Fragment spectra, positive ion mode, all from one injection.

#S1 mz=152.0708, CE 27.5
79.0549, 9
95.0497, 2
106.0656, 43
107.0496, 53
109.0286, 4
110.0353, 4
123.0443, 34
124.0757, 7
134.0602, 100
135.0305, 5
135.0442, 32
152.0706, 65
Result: Best ion formula, uncertain: C8H10NO2+. The call may need more than this one scan.
Ranked candidates for C8H11NO3 [M+H-H2O]+: Norepinephrine, NCC(O)c1ccc(O)c(O)c1 47%; something else 53%
Peaks: 152.0706: C8H10NO2+ precursor; 135.0442: C8H7O2+; 134.0602: C8H8NO+; 124.0757: C7H10NO+; 123.0443: C7H7O2+; 109.0286: C6H5O2+; 107.0496: C7H7O+; 106.0656: C7H8N+; 79.0549: C6H7+

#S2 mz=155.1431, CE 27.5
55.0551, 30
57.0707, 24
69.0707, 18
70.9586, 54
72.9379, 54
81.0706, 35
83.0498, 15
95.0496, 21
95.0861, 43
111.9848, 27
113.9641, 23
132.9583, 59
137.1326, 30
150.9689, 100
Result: Ion C10H19O+, likely [M+H]+ of C10H18O; structure open. Some main peaks are unassigned, so the spectrum may be mixed.

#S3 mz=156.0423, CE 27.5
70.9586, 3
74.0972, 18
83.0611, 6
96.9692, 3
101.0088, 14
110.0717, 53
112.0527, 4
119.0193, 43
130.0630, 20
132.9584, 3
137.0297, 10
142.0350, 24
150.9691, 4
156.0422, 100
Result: Best ion formula, uncertain: C3H11NO4P+. The call may need more than this one scan. Some main peaks are unassigned, so the spectrum may be mixed.

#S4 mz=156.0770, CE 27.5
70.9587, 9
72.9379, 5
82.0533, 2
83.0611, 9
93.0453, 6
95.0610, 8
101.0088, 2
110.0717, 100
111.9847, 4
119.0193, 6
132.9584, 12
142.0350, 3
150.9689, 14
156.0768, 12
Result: Tentatively histidine, NC(Cc1c[nH]cn1)C(=O)O (C6H9N3O2, [M+H]+). Class: Carboxylic acids and derivatives.
Ranked candidates for C6H9N3O2 [M+H]+: histidine, NC(Cc1c[nH]cn1)C(=O)O 67%; something else 33%
Peaks: 156.0768: C6H10N3O2+ precursor; 110.0717: C5H8N3+; 95.0610: C5H7N2+; 93.0453: C5H5N2+; 83.0611: C4H7N2+

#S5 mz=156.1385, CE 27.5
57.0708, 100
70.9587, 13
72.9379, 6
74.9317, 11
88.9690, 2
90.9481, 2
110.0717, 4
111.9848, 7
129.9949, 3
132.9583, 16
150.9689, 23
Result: Best ion formula, uncertain: C9H18NO+.
Peaks: 57.0708: C4H9+

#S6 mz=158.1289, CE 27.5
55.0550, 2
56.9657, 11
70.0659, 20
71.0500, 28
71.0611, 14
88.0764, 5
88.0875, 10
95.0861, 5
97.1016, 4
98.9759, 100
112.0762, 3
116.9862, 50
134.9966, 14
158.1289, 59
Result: Best ion formula, uncertain: C7H16N3O+. The call may need more than this one scan. Some main peaks are unassigned, so the spectrum may be mixed.

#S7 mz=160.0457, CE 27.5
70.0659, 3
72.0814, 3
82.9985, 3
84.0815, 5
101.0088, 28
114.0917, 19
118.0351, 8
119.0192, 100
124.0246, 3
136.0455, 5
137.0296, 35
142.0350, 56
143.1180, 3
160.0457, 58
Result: Likely magnesium adduct ion: MgC4H10NO4+.

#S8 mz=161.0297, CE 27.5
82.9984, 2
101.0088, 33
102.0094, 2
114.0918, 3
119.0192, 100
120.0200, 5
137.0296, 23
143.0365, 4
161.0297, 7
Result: Likely magnesium adduct ion: MgC4H9O5+.

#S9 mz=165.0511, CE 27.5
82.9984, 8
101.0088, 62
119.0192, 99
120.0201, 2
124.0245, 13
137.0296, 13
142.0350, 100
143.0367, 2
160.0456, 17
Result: Likely magnesium adduct ion: MgC6H9N2O2+.

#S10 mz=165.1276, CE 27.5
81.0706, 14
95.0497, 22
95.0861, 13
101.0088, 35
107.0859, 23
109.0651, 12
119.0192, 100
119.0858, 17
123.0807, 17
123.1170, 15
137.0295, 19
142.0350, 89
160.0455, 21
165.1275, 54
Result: The ion is C11H17O+. Some main peaks are unassigned, so the spectrum may be mixed.

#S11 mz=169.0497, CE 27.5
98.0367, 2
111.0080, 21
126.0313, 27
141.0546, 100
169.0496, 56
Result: [M+H]+ of C8H8O4, probably 2,6-Dimethoxyquinone, COC1=CC(=O)C=C(OC)C1=O. Class: Organooxygen compounds.
Ranked candidates for C8H8O4 [M+H]+: 2,6-Dimethoxyquinone, COC1=CC(=O)C=C(OC)C1=O 72%; 2,5-Dimethoxy-1,4-benzoquinone, COC1=CC(=O)C(OC)=CC1=O 8%; 3,5-dimethoxycyclohexa-3,5-diene-1,2-dione, COC1=CC(=O)C(=O)C(OC)=C1 3%; 4,5-dimethoxycyclohexa-3,5-diene-1,2-dione, COC1=CC(=O)C(=O)C=C1OC 3%; something else 14%
Peaks: 169.0496: C8H9O4+ precursor; 141.0546: C7H9O3+; 126.0313: C6H6O3+•; 111.0080: C5H3O3+

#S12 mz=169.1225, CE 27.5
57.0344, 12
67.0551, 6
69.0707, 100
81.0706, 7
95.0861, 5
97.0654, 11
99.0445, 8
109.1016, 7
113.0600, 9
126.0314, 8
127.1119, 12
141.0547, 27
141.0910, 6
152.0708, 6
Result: Ion C10H17O2+, likely [M+H]+ of C10H16O2; structure open.
Peaks: 141.0910: C8H13O2+; 127.1119: C8H15O+; 113.0600: C6H9O2+; 109.1016: C8H13+; 99.0445: C5H7O2+; 97.0654: C6H9O+; 95.0861: C7H11+; 81.0706: C6H9+; 69.0707: C5H9+; 67.0551: C5H7+; 57.0344: C3H5O+

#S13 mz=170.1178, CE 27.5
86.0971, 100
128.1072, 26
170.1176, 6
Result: Ion C9H16NO2+, likely [M+H]+ of C9H15NO2; structure open.
Peaks: 170.1176: C9H16NO2+ precursor; 128.1072: C7H14NO+; 86.0971: C5H12N+

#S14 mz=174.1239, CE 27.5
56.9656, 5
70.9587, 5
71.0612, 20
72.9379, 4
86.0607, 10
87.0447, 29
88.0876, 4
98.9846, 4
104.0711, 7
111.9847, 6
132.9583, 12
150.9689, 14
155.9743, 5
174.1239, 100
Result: Ion C7H16N3O2+, likely [M+H]+ of C7H15N3O2; structure open. Class: Carboxylic acids and derivatives.
Peaks: 174.1239: C7H16N3O2+ precursor; 104.0711: C4H10NO2+; 88.0876: C3H10N3+; 87.0447: C4H7O2+; 86.0607: C4H8NO+; 71.0612: C3H7N2+

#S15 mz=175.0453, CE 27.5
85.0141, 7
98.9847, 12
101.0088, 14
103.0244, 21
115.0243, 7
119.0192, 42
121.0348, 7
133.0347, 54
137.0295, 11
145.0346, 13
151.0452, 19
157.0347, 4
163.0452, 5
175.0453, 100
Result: Neutral losses: CH2O to 145.0346, C2H2O to 133.0347, C2H4O2 to 115.0243. Formula: undetermined. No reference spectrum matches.

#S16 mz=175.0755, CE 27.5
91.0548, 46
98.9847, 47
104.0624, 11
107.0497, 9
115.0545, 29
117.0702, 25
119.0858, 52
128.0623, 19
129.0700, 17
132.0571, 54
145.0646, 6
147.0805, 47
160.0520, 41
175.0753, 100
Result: Neutral losses: CO to 147.0805, CH2O to 145.0646, CH2O2 to 129.0700, C2H4O2 to 115.0545. Low-mass fragments fit 145.0646 C10H9O+, 129.0700 C10H9+, 119.0858 C9H11+, 117.0702 C9H9+, 115.0545 C9H7+, 107.0497 C7H7O+, 91.0548 C7H7+. Formula: undetermined. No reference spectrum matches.

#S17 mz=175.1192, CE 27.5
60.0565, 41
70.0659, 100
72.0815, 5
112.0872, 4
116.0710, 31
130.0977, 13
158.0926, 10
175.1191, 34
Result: Tentatively Arginine, NC(N)=NCCCC(N)C(=O)O (C6H14N4O2, [M+H]+). Class: Carboxylic acids and derivatives.
Ranked candidates for C6H14N4O2 [M+H]+: Arginine, NC(N)=NCCCC(N)C(=O)O 70%; something else 30%
Peaks: 175.1191: C6H15N4O2+ precursor; 158.0926: C6H12N3O2+; 130.0977: C5H12N3O+; 116.0710: C5H10NO2+; 112.0872: C5H10N3+; 72.0815: C4H10N+; 70.0659: C4H8N+

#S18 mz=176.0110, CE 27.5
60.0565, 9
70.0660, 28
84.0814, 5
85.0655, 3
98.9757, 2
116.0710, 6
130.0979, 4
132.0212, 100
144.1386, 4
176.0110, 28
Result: Neutral losses: CO2 to 132.0212. Formula: undetermined. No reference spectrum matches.

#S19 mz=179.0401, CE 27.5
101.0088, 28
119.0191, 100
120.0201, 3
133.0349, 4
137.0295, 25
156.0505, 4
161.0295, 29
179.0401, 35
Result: Neutral losses: H2O to 161.0295, C2H2O to 137.0295, C2H4O2 to 119.0191. Formula: undetermined. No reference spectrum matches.

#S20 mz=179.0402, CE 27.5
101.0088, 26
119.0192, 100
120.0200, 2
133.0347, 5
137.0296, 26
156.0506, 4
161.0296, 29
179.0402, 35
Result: Neutral losses: H2O to 161.0296, C2H2O to 137.0296, C2H4O2 to 119.0192. Formula: undetermined. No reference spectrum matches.

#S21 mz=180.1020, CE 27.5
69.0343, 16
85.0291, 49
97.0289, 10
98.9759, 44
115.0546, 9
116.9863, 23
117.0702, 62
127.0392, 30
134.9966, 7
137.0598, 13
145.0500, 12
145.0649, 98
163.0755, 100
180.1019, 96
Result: Neutral losses: NH3 to 163.0755, H2O + NH3 to 145.0649. Ranked ion formulas (unconfirmed): C10H14NO2+ (51% of fragment height). The first would be C10H13NO2 as [M+H]+. If C10H14NO2+: main product ions: 163.0755 C10H11O2+, 145.0649 C10H9O+, 137.0598 C8H9O2+, 117.0702 C9H9+, 115.0546 C9H7+, 97.0289 C5H5O2+, 85.0291 C4H5O2+, 69.0343 C4H5O+. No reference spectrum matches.

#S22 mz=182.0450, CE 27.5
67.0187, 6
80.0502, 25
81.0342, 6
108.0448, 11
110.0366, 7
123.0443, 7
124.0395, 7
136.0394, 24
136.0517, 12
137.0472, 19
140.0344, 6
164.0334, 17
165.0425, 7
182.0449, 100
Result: Ion C8H8NO4+, likely [M+H]+ of C8H7NO4; structure open.
Peaks: 182.0449: C8H8NO4+ precursor; 165.0425: C8H7NO3+•; 140.0344: C6H6NO3+; 137.0472: C7H7NO2+•; 136.0394: C7H6NO2+; 124.0395: C6H6NO2+; 123.0443: C7H7O2+; 110.0366: C6H6O2+•; 108.0448: C6H6NO+; 81.0342: C5H5O+; 80.0502: C5H6N+; 67.0187: C4H3O+

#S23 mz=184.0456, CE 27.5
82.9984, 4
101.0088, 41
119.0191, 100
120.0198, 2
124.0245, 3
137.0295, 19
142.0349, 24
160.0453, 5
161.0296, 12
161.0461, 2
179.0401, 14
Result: Likely magnesium adduct ion: MgC6H10NO4+.

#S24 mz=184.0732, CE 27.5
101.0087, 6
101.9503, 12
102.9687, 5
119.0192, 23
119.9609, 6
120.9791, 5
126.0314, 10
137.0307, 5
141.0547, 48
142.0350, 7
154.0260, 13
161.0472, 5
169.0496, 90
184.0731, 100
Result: Best ion formula, uncertain: C5H15NO4P+. The call may need more than this one scan.
Peaks: 184.0731: C5H15NO4P+ precursor; 154.0260: C3H9NO4P+; 126.0314: C2H9NO3P+

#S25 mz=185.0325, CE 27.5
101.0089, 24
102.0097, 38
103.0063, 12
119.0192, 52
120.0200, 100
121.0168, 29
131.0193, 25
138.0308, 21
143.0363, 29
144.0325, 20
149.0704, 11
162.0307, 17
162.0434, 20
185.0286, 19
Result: Neutral losses: CH2O2 + H2O to 121.0168. Formula: undetermined. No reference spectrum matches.

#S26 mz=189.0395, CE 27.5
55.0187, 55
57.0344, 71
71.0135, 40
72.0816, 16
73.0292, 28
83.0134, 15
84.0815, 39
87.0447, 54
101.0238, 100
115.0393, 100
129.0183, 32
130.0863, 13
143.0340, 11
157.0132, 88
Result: Neutral losses: CH4O to 157.0132, CH2O2 to 143.0340, C2H4O2 to 129.0183, C2H2O3 to 115.0393. Low-mass fragments fit 157.0132 C6H5O5+, 143.0340 C6H7O4+, 129.0183 C5H5O4+, 115.0393 C5H7O3+, 101.0238 C4H5O3+, 87.0447 C4H7O2+, 83.0134 C4H3O2+. Formula: undetermined. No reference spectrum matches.

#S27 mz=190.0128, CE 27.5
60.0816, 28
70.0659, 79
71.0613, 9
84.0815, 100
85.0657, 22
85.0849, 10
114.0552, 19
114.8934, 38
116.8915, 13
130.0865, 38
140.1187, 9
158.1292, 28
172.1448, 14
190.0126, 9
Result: Formula: undetermined. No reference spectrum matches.

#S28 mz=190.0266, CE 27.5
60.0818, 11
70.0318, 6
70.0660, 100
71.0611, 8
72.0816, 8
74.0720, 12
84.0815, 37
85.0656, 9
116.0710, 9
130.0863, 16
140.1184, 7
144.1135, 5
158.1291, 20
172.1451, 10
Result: Formula: undetermined. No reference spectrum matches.

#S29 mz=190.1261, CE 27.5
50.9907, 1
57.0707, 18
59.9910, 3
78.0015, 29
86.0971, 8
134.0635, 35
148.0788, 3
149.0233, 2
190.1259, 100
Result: Ion C9H20NOS+, likely [M+H]+ of C9H19NOS; structure open.
Peaks: 190.1259: C9H20NOS+ precursor; 148.0788: C6H14NOS+; 134.0635: C5H12NOS+; 86.0971: C5H12N+; 78.0015: CH4NOS+; 59.9910: CH2NS+; 57.0707: C4H9+

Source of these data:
Organism listed for the study: Sagittaria trifolia
Acquired on: Q Exactive
Data set: Reference metabolome of Sagittaria trifolia, several tissues, redundant spectra removed
